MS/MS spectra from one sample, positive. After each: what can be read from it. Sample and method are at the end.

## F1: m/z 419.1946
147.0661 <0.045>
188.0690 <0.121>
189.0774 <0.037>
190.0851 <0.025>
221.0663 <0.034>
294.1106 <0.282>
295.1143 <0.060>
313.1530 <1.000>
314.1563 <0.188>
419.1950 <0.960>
Tentative composition C23H28N2NaO4+. (p = 0.64). Elutes at 3.8 min.
Peaks: 147.0661 C6H11O4+; 188.0690 C9H11NNaO2+; 294.1106 C16H17NNaO3+; 313.1530 C16H22N2NaO3+; 419.1950 C23H28N2NaO4+ (precursor)

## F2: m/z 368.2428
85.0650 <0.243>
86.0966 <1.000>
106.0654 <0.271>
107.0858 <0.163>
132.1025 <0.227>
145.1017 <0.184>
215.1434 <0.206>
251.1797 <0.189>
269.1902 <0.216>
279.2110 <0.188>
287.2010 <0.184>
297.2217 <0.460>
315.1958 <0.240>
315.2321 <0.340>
Tentative composition C20H34NO5+. (p = 0.86). Elutes at 3.1 min.
Peaks: 85.0650 C5H9O+; 107.0858 C8H11+; 145.1017 C11H13+; 251.1797 C19H23+; 269.1902 C19H25O+ loss of CH9NO4; 287.2010 C19H27O2+ loss of CH7NO3; 315.1958 C20H27O3+ loss of 2 H2O + NH3

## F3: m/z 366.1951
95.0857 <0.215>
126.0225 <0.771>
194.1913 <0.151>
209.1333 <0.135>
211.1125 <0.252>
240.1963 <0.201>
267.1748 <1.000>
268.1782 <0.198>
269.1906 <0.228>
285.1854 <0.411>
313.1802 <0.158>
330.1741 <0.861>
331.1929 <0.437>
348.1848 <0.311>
Reads as calcium adduct ion (CaC18H32NO4+). (p = 0.51). Elutes at 3.5 min.

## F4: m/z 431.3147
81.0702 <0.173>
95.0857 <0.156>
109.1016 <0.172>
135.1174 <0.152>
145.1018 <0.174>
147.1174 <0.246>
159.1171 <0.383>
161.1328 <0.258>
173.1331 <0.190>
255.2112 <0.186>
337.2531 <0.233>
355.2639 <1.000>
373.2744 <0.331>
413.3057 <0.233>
Tentatively CC(CCC(=O)OCCCO)C1CCC2C3C(O)C(O)C4CC(O)CCC4(C)C3CCC12C or a related isomer (C27H46O6, [M+H-2H2O]+). (p = 0.58). Elutes at 3.9 min.
Chance of each structure for C27H46O6 [M+H-2H2O]+: CC(CCC(=O)OCCCO)C1CCC2C3C(O)C(O)C4CC(O)CCC4(C)C3CCC12C: 0.10; none of these: 0.90
Peaks: 81.0702 C6H9+; 95.0857 C7H11+; 109.1016 C8H13+; 135.1174 C10H15+; 145.1018 C11H13+; 147.1174 C11H15+; 159.1171 C12H15+; 161.1328 C12H17+; 173.1331 C13H17+; 255.2112 C19H27+; 337.2531 C24H33O+ loss of C3H10O3; 355.2639 C24H35O2+ loss of C3H8O2; 373.2744 C24H37O3+ loss of C3H6O; 413.3057 C27H41O3+ loss of H2O

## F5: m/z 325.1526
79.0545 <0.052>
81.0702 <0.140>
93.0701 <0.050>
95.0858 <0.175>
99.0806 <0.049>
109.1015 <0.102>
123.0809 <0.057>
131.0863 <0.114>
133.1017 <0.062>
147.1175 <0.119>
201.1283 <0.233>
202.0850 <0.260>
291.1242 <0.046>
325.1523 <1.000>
Ion C17H22N2NaO3+, likely [M+Na]+ of C17H22N2O3; structure open. This ion alone may not settle the call. (p = 0.89). Elutes at 3.9 min.
Peaks: 79.0545 C6H7+; 81.0702 C6H9+; 93.0701 C7H9+; 95.0858 C7H11+; 99.0806 C6H11O+; 109.1015 C8H13+; 123.0809 C8H11O+; 131.0863 C10H11+; 133.1017 C10H13+; 147.1175 C11H15+; 201.1283 C14H17O+; 202.0850 C10H13NNaO2+; 325.1523 C17H22N2NaO3+ (precursor)

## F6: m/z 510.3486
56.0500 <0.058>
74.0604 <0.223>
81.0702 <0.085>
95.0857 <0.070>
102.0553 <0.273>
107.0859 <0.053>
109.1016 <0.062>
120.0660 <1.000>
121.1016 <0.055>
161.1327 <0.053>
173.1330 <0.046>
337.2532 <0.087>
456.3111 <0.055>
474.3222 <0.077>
By mass alone: 161.1327 C12H17+, 121.1016 C9H13+, 120.0660 C4H10NO3+, 109.1016 C8H13+, 107.0859 C8H11+, 102.0553 C4H8NO2+, 95.0857 C7H11+, 81.0702 C6H9+, 74.0604 C3H8NO+, 56.0500 C3H6N+. No confident formula. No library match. Elutes at 3.5 min.

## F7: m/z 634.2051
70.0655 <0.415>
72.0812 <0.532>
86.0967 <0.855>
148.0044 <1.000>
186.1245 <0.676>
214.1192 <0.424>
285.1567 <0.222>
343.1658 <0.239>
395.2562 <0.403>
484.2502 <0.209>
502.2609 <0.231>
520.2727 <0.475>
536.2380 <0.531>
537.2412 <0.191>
By mass alone: 86.0967 C5H12N+, 72.0812 C4H10N+, 70.0655 C4H8N+. Often a marker: 86.0967 (leucine or isoleucine immonium), 70.0655 (proline immonium); isomers are possible. No confident formula. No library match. Elutes at 3.0 min.

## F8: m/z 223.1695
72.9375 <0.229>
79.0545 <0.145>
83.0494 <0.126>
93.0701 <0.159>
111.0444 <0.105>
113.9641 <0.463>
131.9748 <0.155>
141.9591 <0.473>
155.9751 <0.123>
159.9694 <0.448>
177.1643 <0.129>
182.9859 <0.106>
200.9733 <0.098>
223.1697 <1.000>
Ion formula C14H23O2+; adduct and structure open. This scan alone may not settle the call. Some main peaks are unassigned, so the spectrum may be mixed. Elutes at 3.5 min.

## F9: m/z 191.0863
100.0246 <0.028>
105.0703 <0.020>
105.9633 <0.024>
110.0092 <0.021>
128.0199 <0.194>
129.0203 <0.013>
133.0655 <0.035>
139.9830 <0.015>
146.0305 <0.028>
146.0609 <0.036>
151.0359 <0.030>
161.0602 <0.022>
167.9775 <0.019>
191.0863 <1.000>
Ion formula C15H11+; adduct and structure open. May be an in-source fragment. Elutes at 3.8 min.

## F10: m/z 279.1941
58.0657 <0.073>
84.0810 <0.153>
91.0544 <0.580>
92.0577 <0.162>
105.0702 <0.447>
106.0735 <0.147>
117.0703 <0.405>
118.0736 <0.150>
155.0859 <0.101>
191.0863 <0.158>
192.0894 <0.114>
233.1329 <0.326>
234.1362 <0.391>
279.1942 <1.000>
Neutral losses: C2H7N to 234.1362. By mass alone: 117.0703 C9H9+, 105.0702 C8H9+, 91.0544 C7H7+, 84.0810 C5H10N+, 58.0657 C3H8N+. Often a marker: 91.0544 (benzyl or tropylium), 84.0810 (lysine or pipecolate immonium); isomers are possible. No confident formula. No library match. Elutes at 3.8 min.

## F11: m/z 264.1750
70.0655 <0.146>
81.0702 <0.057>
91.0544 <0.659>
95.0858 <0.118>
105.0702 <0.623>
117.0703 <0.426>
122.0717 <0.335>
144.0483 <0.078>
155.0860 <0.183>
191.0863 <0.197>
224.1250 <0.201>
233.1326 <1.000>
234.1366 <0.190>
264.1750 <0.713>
[M+H]+ of C19H21N, probably Nortriptyline, CNCCC=C1c2ccccc2CCc2ccccc21. (p = 0.71). Elutes at 3.7 min.
Chance of each structure for C19H21N [M+H]+: Nortriptyline, CNCCC=C1c2ccccc2CCc2ccccc21: 0.71; none of these: 0.29
Peaks: 70.0655 C4H8N+; 81.0702 C6H9+; 91.0544 C7H7+ benzyl/tropylium; 95.0858 C7H11+; 105.0702 C8H9+; 117.0703 C9H9+; 155.0860 C12H11+; 191.0863 C15H11+ loss of C4H11N; 233.1326 C18H17+ loss of CH5N; 264.1750 C19H22N+ (precursor)

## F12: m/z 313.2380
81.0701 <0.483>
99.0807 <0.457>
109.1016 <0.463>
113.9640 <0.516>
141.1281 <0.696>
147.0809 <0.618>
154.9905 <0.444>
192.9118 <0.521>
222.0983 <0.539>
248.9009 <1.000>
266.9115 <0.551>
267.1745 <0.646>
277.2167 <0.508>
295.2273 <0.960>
Ion formula C18H33O4+; adduct and structure open. (p = 0.92). Elutes at 4.2 min.
Peaks: 81.0701 C6H9+; 99.0807 C6H11O+; 109.1016 C8H13+; 141.1281 C9H17O+; 147.0809 C10H11O+; 277.2167 C18H29O2+ loss of 2 H2O; 295.2273 C18H31O3+ loss of H2O

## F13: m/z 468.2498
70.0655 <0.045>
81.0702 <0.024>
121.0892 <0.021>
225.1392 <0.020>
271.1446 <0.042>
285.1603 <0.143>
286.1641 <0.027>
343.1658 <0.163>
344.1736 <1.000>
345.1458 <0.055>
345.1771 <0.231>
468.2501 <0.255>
Tentative formulas, best first: C26H34N3O5+ 0.57. The first would be C26H33N3O5 as [M+H]+. If C26H34N3O5+: fragment formulas: 345.1458 C18H21N2O5+, 343.1658 C19H23N2O4+, 285.1603 C17H21N2O2+, 271.1446 C16H19N2O2+, 70.0655 C4H8N+. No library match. Elutes at 3.0 min.

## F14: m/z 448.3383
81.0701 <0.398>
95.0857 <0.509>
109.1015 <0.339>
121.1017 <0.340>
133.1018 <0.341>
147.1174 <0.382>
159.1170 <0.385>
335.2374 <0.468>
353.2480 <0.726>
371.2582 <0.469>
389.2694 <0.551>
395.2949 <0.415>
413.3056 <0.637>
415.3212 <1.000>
By mass alone: 159.1170 C12H15+, 147.1174 C11H15+, 133.1018 C10H13+, 121.1017 C9H13+, 109.1015 C8H13+, 95.0857 C7H11+, 81.0701 C6H9+. No confident formula. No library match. Elutes at 4.2 min.

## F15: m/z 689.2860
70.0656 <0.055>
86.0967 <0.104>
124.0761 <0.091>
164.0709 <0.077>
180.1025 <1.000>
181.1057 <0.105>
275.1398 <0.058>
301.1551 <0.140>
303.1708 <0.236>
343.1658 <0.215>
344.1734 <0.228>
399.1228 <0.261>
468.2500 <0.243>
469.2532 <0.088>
By mass alone: 124.0761 C7H10NO+, 86.0967 C5H12N+, 70.0656 C4H8N+. Tentative formulas, best first: C33H45N4O10S+ 0.10. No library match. Elutes at 3.2 min.

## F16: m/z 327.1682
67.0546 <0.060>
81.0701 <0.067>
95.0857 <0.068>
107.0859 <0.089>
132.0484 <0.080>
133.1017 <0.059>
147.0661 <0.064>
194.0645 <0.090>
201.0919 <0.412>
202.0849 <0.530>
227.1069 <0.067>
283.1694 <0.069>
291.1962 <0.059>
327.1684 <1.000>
By mass alone: 133.1017 C10H13+, 107.0859 C8H11+, 95.0857 C7H11+, 81.0701 C6H9+, 67.0546 C5H7+. No confident formula. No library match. Elutes at 3.3 min.

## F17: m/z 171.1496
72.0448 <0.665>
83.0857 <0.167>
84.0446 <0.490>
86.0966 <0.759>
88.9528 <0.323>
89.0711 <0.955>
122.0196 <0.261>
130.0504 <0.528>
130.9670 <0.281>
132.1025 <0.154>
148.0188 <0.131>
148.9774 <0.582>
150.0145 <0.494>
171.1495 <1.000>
Ion formula C9H19N2O+; adduct and structure open. This scan alone may not settle the call. Elutes at 3.4 min.

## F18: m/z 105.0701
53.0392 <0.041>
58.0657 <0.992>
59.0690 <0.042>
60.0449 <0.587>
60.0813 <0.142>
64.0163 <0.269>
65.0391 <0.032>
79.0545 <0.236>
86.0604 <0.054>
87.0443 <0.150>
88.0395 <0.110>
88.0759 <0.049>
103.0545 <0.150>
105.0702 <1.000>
Tentative composition C8H9+. May be an in-source fragment. Elutes at 3.8 min.

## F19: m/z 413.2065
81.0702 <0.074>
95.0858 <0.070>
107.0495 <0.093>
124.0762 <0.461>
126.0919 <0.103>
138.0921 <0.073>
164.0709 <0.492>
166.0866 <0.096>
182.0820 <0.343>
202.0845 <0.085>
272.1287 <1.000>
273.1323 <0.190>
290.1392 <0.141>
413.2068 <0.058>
Tentative composition C23H29N2O5+. (p = 0.69). Elutes at 3.3 min.
Peaks: 81.0702 C6H9+; 95.0858 C7H11+; 107.0495 C7H7O+; 124.0762 C7H10NO+; 126.0919 C7H12NO+; 138.0921 C8H12NO+; 164.0709 C9H10NO2+; 166.0866 C9H12NO2+; 182.0820 C9H12NO3+; 272.1287 C16H18NO3+; 290.1392 C16H20NO4+; 413.2068 C23H29N2O5+ (precursor)

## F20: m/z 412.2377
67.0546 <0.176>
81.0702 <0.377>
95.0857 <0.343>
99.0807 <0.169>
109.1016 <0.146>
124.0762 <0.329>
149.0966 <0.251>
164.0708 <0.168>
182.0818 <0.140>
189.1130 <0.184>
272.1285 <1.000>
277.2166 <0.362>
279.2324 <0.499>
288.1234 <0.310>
Tentative composition C18H38NO7S+. This scan alone may not settle the call. (p = 0.87). Elutes at 3.2 min.
Peaks: 67.0546 C5H7+; 81.0702 C6H9+; 95.0857 C7H11+; 99.0807 C6H11O+; 109.1016 C8H13+; 149.0966 C10H13O+; 164.0708 C9H10NO2+; 182.0818 C9H12NO3+; 189.1130 C9H17O4+

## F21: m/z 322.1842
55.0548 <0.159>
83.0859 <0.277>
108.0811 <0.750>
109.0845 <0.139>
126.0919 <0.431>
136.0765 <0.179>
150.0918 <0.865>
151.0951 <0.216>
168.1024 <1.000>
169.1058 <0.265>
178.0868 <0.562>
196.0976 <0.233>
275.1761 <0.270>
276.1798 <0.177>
Neutral losses: CH2O2 to 276.1798. Tentative formulas, best first: C18H28NO2S+ 0.79. The first would be C18H27NO2S as [M+H]+. If C18H28NO2S+: peaks explained: 276.1798 C17H26NS+, 178.0868 C10H12NO2+, 168.1024 C9H14NO2+, 150.0918 C9H12NO+, 136.0765 C8H10NO+, 126.0919 C7H12NO+, 108.0811 C7H10N+, 83.0859 C6H11+, 55.0548 C4H7+. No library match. Elutes at 3.1 min.

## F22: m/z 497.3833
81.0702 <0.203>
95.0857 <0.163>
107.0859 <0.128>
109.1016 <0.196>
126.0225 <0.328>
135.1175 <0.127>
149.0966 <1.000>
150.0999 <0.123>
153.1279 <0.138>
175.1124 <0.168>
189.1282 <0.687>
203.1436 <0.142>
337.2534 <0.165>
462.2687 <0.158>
By mass alone: 153.1279 C10H17O+, 149.0966 C10H13O+, 135.1175 C10H15+, 109.1016 C8H13+, 107.0859 C8H11+, 95.0857 C7H11+, 81.0702 C6H9+. No confident formula. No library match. Elutes at 4.1 min.

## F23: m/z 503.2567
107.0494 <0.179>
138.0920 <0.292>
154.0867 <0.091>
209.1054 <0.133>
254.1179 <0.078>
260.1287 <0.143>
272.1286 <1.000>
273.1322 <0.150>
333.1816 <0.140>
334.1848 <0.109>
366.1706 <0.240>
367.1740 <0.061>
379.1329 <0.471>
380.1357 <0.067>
By mass alone: 154.0867 C8H12NO2+, 138.0920 C8H12NO+, 107.0494 C7H7O+. No confident formula. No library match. Elutes at 3.2 min.

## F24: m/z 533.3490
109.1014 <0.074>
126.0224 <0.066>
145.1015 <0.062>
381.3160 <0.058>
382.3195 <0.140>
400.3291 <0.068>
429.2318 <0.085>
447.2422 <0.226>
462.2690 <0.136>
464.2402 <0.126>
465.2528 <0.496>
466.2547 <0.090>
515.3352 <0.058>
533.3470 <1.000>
By mass alone: 145.1015 C11H13+, 109.1014 C8H13+. No confident formula. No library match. Elutes at 4.1 min.

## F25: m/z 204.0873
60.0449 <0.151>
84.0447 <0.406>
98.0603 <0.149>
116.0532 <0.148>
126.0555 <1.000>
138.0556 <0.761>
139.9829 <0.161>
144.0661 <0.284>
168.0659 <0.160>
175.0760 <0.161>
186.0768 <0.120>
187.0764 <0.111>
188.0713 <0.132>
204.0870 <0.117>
Likely N-acetylglucosamine, CC(=O)NC1C(O)OC(CO)C(O)C1O or a close isomer (C8H15NO6, [M+H-H2O]+). Class: Organooxygen compounds. (p = 0.75). Elutes at 3.1 min.
Chance of each structure for C8H15NO6 [M+H-H2O]+: N-acetylglucosamine, CC(=O)NC1C(O)OC(CO)C(O)C1O: 0.22; N-Acetyl-D-Mannosamine, CC(=O)NC(C=O)C(O)C(O)C(O)CO: 0.05; none of these: 0.73
Peaks: 60.0449 C2H6NO+; 84.0447 C4H6NO+; 98.0603 C5H8NO+; 126.0555 C6H8NO2+ loss of C2H6O3; 138.0556 C7H8NO2+ loss of CH6O3; 144.0661 C6H10NO3+ loss of C2H4O2; 168.0659 C8H10NO3+ loss of 2 H2O; 186.0768 C8H12NO4+ loss of H2O; 204.0870 C8H14NO5+ (precursor)

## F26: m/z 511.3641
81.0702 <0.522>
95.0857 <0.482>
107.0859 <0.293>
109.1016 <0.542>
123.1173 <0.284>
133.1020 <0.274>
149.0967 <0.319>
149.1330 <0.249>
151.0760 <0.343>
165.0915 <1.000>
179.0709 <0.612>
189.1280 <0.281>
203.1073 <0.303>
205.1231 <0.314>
Ion C29H51O7+, likely [M+H]+ of C29H50O7; structure open. (p = 0.77). Elutes at 4.1 min.
Chance of each structure for C29H50O7 [M+H]+: CC1=C(C)C(=O)C(CCC(C)(O)CCCC(C)(O)CCCC(C)(O)CCC(O)C(C)(C)O)=C(C)C1=O (in silico): 0.12; none of these: 0.88
Peaks: 81.0702 C6H9+; 95.0857 C7H11+; 107.0859 C8H11+; 109.1016 C8H13+; 123.1173 C9H15+; 133.1020 C10H13+; 149.0967 C10H13O+; 149.1330 C11H17+; 151.0760 C9H11O2+; 165.0915 C10H13O2+; 179.0709 C10H11O3+; 189.1280 C13H17O+; 203.1073 C13H15O2+; 205.1231 C13H17O2+

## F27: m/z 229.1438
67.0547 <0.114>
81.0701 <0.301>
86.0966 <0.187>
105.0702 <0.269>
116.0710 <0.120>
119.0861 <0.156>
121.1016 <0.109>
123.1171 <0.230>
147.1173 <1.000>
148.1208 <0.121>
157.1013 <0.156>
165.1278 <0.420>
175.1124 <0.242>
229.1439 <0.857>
Neutral losses: 3 H2O to 175.1124, CH2O2 + H2O to 165.1278. By mass alone: 165.1278 C11H17O+, 123.1171 C9H15+, 121.1016 C9H13+, 86.0966 C5H12N+, 81.0701 C6H9+, 67.0547 C5H7+. Often a marker: 86.0966 (leucine or isoleucine immonium); isomers are possible. No confident formula. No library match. Elutes at 3.5 min.

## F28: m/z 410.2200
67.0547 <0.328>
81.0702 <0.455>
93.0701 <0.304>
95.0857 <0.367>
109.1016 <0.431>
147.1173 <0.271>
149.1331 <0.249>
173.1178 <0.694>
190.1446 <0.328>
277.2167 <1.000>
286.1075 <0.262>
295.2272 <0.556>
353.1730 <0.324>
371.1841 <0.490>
Ion formula C18H36NO7S+; adduct and structure open. (p = 0.90). Elutes at 3.4 min.
Peaks: 67.0547 C5H7+; 81.0702 C6H9+; 93.0701 C7H9+; 95.0857 C7H11+; 109.1016 C8H13+; 147.1173 C11H15+; 149.1331 C11H17+; 173.1178 C9H17O3+; 190.1446 C9H20NO3+

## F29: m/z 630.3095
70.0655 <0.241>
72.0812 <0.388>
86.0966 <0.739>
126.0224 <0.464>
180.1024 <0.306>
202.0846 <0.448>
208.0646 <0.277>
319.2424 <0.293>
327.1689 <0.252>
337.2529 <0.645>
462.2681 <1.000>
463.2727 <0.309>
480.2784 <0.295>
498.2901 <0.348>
Ion formula C26H52N3O10S2+; adduct and structure open. This ion alone may not settle the call. (p = 0.96). Elutes at 3.4 min.
Peaks: 70.0655 C4H8N+; 72.0812 C4H10N+; 86.0966 C5H12N+; 126.0224 C2H8NO3S+; 180.1024 C10H14NO2+; 208.0646 C7H14NO4S+

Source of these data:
Source: Mus musculus
Instrument: Q-Exactive
Run details: material: feces
Data set: assorted dataset
